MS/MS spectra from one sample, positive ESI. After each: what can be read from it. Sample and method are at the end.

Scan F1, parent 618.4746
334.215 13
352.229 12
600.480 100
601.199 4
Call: Composition C34H68NO6S+; not identified further. This scan alone may not settle the call. Some main peaks are unassigned, so the spectrum may be mixed. Elutes at 841 s.

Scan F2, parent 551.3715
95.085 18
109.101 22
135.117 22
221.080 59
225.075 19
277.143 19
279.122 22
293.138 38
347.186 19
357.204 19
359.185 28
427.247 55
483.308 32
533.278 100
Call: Tentative composition C35H51O5+. Class: Prenol lipids. Confidence 0.72. Elutes at 845 s.
Candidates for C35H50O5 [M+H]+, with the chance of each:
- 0.06 CC(C)=CCCC1(C)C(CC=C(C)C)CC2(CC=C(C)C)C(=O)C1(C(=O)C(C)C)C(=O)C1=C2OC(C)(C)C2OC12 (in silico)
- 0.04 CC(C)=CCCC(C)=CCC12CC3C(C4OC4(C)C)C(CC=C(C)C)(C1=O)C(=O)C(C(=O)C(C)C)(C2=O)C3(C)C
- 0.90 other
Assigned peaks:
- m/z 95.085 C7H11+
- m/z 109.101 C8H13+
- m/z 135.117 C10H15+
- m/z 221.080 C12H13O4+
- m/z 225.075 C11H13O5+
- m/z 277.143 C16H21O4+
- m/z 279.122 C15H19O5+
- m/z 293.138 C16H21O5+
- m/z 347.186 C20H27O5+
- m/z 357.204 C22H29O4+
- m/z 359.185 C21H27O5+
- m/z 427.247 C26H35O5+
- m/z 483.308 C30H43O5+ loss of C5H8

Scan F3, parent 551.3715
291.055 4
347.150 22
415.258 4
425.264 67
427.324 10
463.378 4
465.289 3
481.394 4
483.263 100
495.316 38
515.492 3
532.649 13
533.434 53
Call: Tentative composition C35H51O5+. This scan alone may not settle the call. Some main peaks are unassigned, so the spectrum may be mixed. Elutes at 845 s.

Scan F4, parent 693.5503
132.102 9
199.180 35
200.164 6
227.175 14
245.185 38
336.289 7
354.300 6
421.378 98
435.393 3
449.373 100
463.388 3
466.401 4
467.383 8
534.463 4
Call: Tentative formulas, best first: C37H78N2O7P+ 0.25. By mass alone: 132.102 C6H14NO2+. Elutes at 847 s.

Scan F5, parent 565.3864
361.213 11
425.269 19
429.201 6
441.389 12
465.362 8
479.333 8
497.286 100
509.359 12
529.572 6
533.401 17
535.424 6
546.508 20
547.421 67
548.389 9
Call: Composition C36H53O5+; not identified further. This scan alone may not settle the call. Some main peaks are unassigned, so the spectrum may be mixed. Elutes at 848 s.

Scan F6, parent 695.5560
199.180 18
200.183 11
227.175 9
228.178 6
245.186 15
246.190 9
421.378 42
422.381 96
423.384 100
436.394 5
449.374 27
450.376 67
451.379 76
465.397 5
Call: Reads as inorganic or metal-containing ion. This scan alone may not settle the call. Confidence 0.78. Elutes at 850 s.

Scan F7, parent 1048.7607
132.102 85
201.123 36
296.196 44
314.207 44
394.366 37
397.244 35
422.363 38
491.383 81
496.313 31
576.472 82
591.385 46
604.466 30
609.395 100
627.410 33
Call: By mass alone: 132.102 C6H14NO2+. Elutes at 852 s.

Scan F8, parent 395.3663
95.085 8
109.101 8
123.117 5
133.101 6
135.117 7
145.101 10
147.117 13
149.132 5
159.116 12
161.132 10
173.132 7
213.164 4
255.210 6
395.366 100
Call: Tentative composition C29H47+. Class: Steroids and steroid derivatives. Confidence 0.88. Elutes at 854 s.
Candidates, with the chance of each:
- 0.19 Ikshusterol, CCC(CCC(C)C1CCC2C3C(O)C=C4CC(O)CCC4(C)C3CCC12C)C(C)C as [M+H-2H2O]+
- 0.04 Stigmast-4-ene-3,6-diol, CCC(CCC(C)C1CCC2C3CC(O)C4=CC(O)CCC4(C)C3CCC12C)C(C)C as [M+H-2H2O]+
- 0.04 CCC(CCC(C)C1CCC2C3C=CC4=CC=CCC4(C)C3CCC12C)C(C)C as [M+H]+
- 0.73 other
Assigned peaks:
- m/z 95.085 C7H11+
- m/z 109.101 C8H13+
- m/z 123.117 C9H15+
- m/z 133.101 C10H13+
- m/z 135.117 C10H15+
- m/z 145.101 C11H13+
- m/z 147.117 C11H15+
- m/z 149.132 C11H17+
- m/z 159.116 C12H15+
- m/z 161.132 C12H17+
- m/z 173.132 C13H17+
- m/z 213.164 C16H21+
- m/z 255.210 C19H27+
- m/z 395.366 C29H47+ precursor

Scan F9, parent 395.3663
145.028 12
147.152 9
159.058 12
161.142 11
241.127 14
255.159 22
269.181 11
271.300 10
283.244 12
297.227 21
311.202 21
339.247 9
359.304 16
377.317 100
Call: Tentative composition C29H47+. This scan alone may not settle the call. Some main peaks are unassigned, so the spectrum may be mixed. Elutes at 854 s.

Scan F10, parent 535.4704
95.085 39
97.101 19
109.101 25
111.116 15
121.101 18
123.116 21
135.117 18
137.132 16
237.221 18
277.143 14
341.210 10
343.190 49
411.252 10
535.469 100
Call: By mass alone: 137.132 C10H17+, 135.117 C10H15+, 123.116 C9H15+, 121.101 C9H13+, 111.116 C8H15+, 109.101 C8H13+, 97.101 C7H13+, 95.085 C7H11+. Elutes at 855 s.

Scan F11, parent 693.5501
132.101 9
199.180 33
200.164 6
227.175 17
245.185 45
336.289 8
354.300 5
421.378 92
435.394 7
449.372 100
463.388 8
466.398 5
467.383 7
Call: Tentative formulas, best first: C37H78N2O7P+ 0.17. Elutes at 857 s.

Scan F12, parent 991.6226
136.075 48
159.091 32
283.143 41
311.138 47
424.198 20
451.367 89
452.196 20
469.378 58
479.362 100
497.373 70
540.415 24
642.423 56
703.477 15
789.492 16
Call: By mass alone: 159.091 C10H11N2+, 136.075 C8H10NO+. Elutes at 857 s.

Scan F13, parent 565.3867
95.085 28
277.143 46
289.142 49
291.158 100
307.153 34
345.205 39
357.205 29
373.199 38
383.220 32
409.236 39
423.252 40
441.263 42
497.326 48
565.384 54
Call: C36H53O5+; most likely C36H52O5 as [M+H]+. No structure assigned. Class: Prenol lipids. Confidence 0.83. Elutes at 858 s.
Assigned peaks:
- m/z 95.085 C7H11+
- m/z 277.143 C16H21O4+
- m/z 289.142 C17H21O4+
- m/z 291.158 C17H23O4+
- m/z 307.153 C17H23O5+
- m/z 345.205 C21H29O4+
- m/z 357.205 C22H29O4+
- m/z 373.199 C22H29O5+
- m/z 383.220 C24H31O4+
- m/z 409.236 C26H33O4+
- m/z 423.252 C27H35O4+
- m/z 441.263 C27H37O5+
- m/z 497.326 C31H45O5+ loss of C5H8
- m/z 565.384 C36H53O5+ precursor

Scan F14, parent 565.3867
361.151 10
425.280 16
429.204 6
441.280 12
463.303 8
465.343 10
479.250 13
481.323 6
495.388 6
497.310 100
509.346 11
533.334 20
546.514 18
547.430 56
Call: Composition C36H53O5+; not identified further. This scan alone may not settle the call. Some main peaks are unassigned, so the spectrum may be mixed. Elutes at 858 s.

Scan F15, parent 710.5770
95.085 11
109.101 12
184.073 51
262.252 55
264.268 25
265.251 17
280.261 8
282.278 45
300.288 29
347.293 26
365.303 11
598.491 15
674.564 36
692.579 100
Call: By mass alone: 109.101 C8H13+, 95.085 C7H11+. Elutes at 859 s.

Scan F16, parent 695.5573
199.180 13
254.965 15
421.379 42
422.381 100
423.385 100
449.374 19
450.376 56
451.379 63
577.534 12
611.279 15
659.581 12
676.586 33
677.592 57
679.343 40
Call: Reads as inorganic or metal-containing ion. This scan alone may not settle the call. Confidence 0.75. Elutes at 860 s.

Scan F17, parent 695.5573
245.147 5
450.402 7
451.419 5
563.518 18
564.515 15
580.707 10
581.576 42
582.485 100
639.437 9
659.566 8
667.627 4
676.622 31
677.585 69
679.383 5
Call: Reads as inorganic or metal-containing ion. This scan alone may not settle the call. Confidence 0.76. Elutes at 860 s.

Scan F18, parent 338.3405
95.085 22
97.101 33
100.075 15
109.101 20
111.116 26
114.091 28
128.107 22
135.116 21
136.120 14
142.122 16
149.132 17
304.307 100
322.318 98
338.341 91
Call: Composition C22H44NO+; not identified further. Confidence 0.92. Elutes at 861 s.
Assigned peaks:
- m/z 95.085 C7H11+
- m/z 97.101 C7H13+
- m/z 100.075 C5H10NO+
- m/z 109.101 C8H13+
- m/z 111.116 C8H15+
- m/z 114.091 C6H12NO+
- m/z 128.107 C7H14NO+
- m/z 135.116 C10H15+
- m/z 142.122 C8H16NO+
- m/z 149.132 C11H17+
- m/z 338.341 C22H44NO+ precursor

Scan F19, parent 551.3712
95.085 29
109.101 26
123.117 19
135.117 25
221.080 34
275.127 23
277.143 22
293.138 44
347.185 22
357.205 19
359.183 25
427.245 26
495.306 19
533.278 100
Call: Tentative composition C35H51O5+. Class: Prenol lipids. Confidence 0.72. Elutes at 862 s.
Candidates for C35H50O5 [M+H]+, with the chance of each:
- 0.06 CC(C)=CCCC1(C)C(CC=C(C)C)CC2(CC=C(C)C)C(=O)C1(C(=O)C(C)C)C(=O)C1=C2OC(C)(C)C2OC12 (in silico)
- 0.04 CC(C)=CCCC(C)=CCC12CC3C(C4OC4(C)C)C(CC=C(C)C)(C1=O)C(=O)C(C(=O)C(C)C)(C2=O)C3(C)C
- 0.90 other
Assigned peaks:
- m/z 95.085 C7H11+
- m/z 109.101 C8H13+
- m/z 123.117 C9H15+
- m/z 135.117 C10H15+
- m/z 221.080 C12H13O4+
- m/z 275.127 C16H19O4+
- m/z 277.143 C16H21O4+
- m/z 293.138 C16H21O5+
- m/z 347.185 C20H27O5+
- m/z 357.205 C22H29O4+
- m/z 359.183 C21H27O5+
- m/z 427.245 C26H35O5+

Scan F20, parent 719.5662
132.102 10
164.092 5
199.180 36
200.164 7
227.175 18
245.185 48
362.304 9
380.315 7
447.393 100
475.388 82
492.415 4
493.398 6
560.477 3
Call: Tentative formulas, best first: C39H80N2O7P+ 0.43. By mass alone: 132.102 C6H14NO2+. Elutes at 863 s.

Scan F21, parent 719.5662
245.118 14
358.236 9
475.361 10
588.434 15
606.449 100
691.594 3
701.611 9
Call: Tentative formulas, best first: C39H80N2O7P+ 0.47. Elutes at 863 s.

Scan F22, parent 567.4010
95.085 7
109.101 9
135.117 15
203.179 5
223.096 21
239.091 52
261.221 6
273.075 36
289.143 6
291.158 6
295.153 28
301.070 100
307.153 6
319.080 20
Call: By mass alone: 135.117 C10H15+, 109.101 C8H13+, 95.085 C7H11+. Elutes at 866 s.

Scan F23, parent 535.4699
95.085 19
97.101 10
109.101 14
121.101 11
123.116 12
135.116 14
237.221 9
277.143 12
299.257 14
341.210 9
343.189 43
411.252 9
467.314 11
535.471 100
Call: By mass alone: 135.116 C10H15+, 123.116 C9H15+, 121.101 C9H13+, 109.101 C8H13+, 97.101 C7H13+, 95.085 C7H11+. Elutes at 866 s.

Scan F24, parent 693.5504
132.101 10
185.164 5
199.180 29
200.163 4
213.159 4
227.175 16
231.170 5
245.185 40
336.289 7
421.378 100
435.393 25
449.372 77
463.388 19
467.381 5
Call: Tentative formulas, best first: C37H78N2O7P+ 0.15. Elutes at 867 s.

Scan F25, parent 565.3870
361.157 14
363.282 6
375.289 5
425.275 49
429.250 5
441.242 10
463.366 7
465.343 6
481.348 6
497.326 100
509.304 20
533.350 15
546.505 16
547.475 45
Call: Tentative composition C36H53O5+. This scan alone may not settle the call. Some main peaks are unassigned, so the spectrum may be mixed. Elutes at 868 s.

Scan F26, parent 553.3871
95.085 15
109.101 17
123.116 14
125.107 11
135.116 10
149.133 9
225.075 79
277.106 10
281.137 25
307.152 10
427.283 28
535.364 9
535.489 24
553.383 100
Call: Tentative formulas, best first: C35H53O5+ 0.71. The first would be C35H52O5 as [M+H]+. If C35H53O5+: fragments: 427.283 C27H39O4+, 307.152 C17H23O5+, 281.137 C15H21O5+, 277.106 C15H17O5+, 225.075 C11H13O5+, 149.133 C11H17+, 135.116 C10H15+, 123.116 C9H15+, 109.101 C8H13+, 95.085 C7H11+. Elutes at 869 s.

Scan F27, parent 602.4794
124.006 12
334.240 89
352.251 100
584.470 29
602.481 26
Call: Tentative composition C34H68NO5S+. This scan alone may not settle the call. Confidence 0.67. Elutes at 872 s.
Assigned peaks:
- m/z 124.006 C2H6NO3S+
- m/z 334.240 C17H36NO3S+
- m/z 352.251 C17H38NO4S+
- m/z 584.470 C34H66NO4S+ loss of H2O
- m/z 602.481 C34H68NO5S+ precursor

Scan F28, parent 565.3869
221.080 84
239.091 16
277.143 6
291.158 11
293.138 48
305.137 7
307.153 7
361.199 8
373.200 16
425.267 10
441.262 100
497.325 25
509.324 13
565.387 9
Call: C36H53O5+; most likely C36H52O5 as [M+H]+. No structure assigned. Confidence 0.81. Elutes at 875 s.
Candidates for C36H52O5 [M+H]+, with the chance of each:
- 0.14 CCC(C)C(=O)C12C(=O)C3=C(OC(C)(C)C4OC34)C(CC=C(C)C)(CC(CC=C(C)C)C1(C)CCC=C(C)C)C2=O (in silico)
- 0.86 other
Assigned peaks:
- m/z 221.080 C12H13O4+
- m/z 239.091 C12H15O5+
- m/z 277.143 C16H21O4+
- m/z 291.158 C17H23O4+
- m/z 293.138 C16H21O5+
- m/z 305.137 C17H21O5+
- m/z 307.153 C17H23O5+
- m/z 361.199 C21H29O5+
- m/z 373.200 C22H29O5+
- m/z 425.267 C27H37O4+
- m/z 441.262 C27H37O5+
- m/z 497.325 C31H45O5+ loss of C5H8
- m/z 509.324 C32H45O5+ loss of C4H8
- m/z 565.387 C36H53O5+ precursor

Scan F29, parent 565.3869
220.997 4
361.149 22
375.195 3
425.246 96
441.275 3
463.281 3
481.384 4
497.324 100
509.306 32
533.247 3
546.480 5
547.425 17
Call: Tentative composition C36H53O5+. This scan alone may not settle the call. Some main peaks are unassigned, so the spectrum may be mixed. Elutes at 876 s.

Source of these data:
Source given for the study: soil microbial community
Mass spectrometer: LTQ Orbitrap Velos Pro
Preparation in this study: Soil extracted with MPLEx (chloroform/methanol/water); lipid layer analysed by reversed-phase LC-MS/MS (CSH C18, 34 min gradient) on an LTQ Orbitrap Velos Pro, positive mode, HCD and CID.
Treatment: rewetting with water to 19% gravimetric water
Material: arid grassland soil
Method: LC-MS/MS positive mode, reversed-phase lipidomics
Time: 30 min after wet-up
Data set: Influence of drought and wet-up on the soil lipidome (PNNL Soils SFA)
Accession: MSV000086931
